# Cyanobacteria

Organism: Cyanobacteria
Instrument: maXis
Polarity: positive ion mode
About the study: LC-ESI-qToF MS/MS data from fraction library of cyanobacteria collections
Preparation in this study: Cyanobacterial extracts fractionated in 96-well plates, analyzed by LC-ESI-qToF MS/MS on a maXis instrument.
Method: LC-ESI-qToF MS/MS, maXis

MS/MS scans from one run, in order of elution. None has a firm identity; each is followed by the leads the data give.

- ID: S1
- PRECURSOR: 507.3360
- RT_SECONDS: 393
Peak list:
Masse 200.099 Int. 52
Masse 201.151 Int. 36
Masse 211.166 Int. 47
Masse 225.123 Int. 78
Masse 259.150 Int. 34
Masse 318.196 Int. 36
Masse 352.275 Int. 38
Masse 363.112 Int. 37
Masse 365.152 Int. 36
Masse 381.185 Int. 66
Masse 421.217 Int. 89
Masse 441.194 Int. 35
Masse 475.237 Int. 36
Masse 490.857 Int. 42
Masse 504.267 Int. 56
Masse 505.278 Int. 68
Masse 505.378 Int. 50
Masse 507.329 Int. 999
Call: Tentative composition C29H47O7+. This scan alone may not settle the call.

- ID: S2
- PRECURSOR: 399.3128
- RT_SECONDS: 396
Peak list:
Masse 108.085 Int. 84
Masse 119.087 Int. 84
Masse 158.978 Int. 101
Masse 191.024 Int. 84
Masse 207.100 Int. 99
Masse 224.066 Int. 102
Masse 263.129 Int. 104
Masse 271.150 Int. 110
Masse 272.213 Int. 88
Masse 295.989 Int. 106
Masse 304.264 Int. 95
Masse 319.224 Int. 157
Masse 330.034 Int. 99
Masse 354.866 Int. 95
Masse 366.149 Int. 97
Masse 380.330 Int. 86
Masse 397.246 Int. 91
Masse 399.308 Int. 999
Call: Tentative composition C21H44NaO5+. Another ion of the same compound would help confirm this.

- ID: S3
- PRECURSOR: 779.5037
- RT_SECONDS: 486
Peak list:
Masse 285.237 Int. 263
Masse 286.240 Int. 272
Masse 313.269 Int. 246
Masse 333.202 Int. 236 "C20H29O4+"
Masse 439.340 Int. 209 "C26H47O5+"
Masse 447.285 Int. 206
Masse 469.275 Int. 999
Masse 551.281 Int. 282
Masse 559.429 Int. 236
Masse 599.442 Int. 196
Masse 643.467 Int. 297
Masse 682.809 Int. 191
Masse 775.484 Int. 184
Masse 775.556 Int. 223
Masse 776.456 Int. 344
Masse 776.564 Int. 513
Masse 777.470 Int. 484
Masse 777.574 Int. 236
Call: Tentative composition C42H77KO8P+. Another ion of the same compound would help confirm this.
